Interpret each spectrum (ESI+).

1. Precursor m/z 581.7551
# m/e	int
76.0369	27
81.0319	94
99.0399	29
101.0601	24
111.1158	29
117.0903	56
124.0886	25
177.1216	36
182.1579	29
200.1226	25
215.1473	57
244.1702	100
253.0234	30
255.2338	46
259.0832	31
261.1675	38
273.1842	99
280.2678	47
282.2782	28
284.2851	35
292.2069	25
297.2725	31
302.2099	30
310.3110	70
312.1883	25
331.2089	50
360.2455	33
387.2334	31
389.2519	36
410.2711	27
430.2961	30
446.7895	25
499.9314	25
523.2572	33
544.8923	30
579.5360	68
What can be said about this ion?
By mass alone: 111.1158 C8H15+, 101.0601 C5H9O2+. RT = 552 s

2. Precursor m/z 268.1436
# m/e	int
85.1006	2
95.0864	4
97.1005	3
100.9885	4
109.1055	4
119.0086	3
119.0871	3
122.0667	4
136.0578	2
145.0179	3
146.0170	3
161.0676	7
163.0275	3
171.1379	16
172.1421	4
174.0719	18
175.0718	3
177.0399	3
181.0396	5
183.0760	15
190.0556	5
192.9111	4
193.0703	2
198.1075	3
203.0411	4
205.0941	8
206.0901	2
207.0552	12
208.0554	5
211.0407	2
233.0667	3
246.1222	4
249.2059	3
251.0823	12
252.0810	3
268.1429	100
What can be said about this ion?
By mass alone: 97.1005 C7H13+, 85.1006 C6H13+. RT = 297 s

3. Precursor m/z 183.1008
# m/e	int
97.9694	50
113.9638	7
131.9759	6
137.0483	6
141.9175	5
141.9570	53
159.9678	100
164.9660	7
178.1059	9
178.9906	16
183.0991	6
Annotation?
Reads as inorganic or metal-containing ion. RT = 92 s

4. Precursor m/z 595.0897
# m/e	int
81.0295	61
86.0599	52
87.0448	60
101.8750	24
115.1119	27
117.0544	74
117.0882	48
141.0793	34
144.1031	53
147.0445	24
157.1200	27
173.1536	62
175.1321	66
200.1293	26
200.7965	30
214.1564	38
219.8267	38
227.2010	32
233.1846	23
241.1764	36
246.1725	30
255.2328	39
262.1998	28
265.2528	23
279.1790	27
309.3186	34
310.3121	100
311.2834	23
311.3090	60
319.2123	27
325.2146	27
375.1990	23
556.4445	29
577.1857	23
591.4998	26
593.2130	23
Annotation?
By mass alone: 173.1536 C10H21O2+, 117.0544 C5H9O3+, 115.1119 C7H15O+, 87.0448 C4H7O2+, 86.0599 C4H8NO+. RT = 528 s

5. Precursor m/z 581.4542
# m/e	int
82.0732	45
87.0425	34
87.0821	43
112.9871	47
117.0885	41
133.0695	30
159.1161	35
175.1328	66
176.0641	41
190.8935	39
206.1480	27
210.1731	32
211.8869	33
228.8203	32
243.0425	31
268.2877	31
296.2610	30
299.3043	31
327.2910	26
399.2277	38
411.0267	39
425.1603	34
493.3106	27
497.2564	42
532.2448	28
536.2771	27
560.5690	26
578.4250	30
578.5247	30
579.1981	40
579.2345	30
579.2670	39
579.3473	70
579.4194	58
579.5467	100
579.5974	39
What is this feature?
By mass alone: 159.1161 C12H15+. RT = 556 s

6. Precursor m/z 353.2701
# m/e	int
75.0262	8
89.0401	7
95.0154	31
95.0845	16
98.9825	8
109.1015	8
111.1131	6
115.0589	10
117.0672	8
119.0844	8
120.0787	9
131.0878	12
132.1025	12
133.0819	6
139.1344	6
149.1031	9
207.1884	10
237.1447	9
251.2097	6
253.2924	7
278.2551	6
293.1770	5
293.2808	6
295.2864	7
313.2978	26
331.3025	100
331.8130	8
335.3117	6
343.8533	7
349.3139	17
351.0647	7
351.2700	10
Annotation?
By mass alone: 132.1025 C6H14NO2+, 109.1015 C8H13+, 95.0845 C7H11+. RT = 431 s

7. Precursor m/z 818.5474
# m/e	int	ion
89.0593	5	C4H9O2+
131.0858	3
163.1106	3
163.1484	3
178.1234	3
185.1304	3
191.0991	3
200.1765	3
217.1551	3
227.2005	100	C14H27O2+
228.2043	18
253.1911	4
253.2140	3
377.3130	2
381.2804	3
416.2576	3
442.3083	3
458.3553	3
463.2872	3
558.3864	3
583.3317	3
601.0655	2
643.3389	4
647.8177	2
704.3678	2
748.3834	2
763.3702	2
763.4089	3
788.4929	3
806.4551	3
815.4861	5
815.5300	3
816.1052	3
816.4976	5
816.5751	3
818.5491	55	C39H80NO16+ precursor
What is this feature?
Ion C39H80NO16+, likely [M+NH4]+ of C39H76O16; structure open. A better scan would help confirm this. RT = 395 s.
Structure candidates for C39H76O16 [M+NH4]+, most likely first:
0.30 CCCCCCCCCCCC(=O)OCCOCCOCCOCCOCCOCCOCCOCCOCCOCCOCCOCCOCC(=O)OC
0.18 CCCCCCCCCCCC(=O)OCCOCCOCCOCCOCCOCCOCCOCCOCCOCCOCCOCCOCCC(=O)O
0.52 other

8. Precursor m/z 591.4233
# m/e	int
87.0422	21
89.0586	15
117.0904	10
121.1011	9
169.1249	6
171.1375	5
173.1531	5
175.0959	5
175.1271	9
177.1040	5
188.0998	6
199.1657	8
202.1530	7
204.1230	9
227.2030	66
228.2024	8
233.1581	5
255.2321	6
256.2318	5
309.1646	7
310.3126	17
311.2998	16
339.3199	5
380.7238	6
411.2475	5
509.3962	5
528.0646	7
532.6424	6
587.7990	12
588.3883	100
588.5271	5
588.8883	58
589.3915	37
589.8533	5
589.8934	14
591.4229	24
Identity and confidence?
By mass alone: 121.1011 C9H13+, 89.0586 C4H9O2+. Possible markers: 89.0586 (polyethylene glycol unit). RT = 517 s

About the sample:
Sample origin: Homo sapiens
Instrument: maXis impact HD
Method: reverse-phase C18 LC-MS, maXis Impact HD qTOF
Material: stool (fecal swab)
Extract: 90% ethanol-water
Project: American Gut Phase 1 - Metabolomics
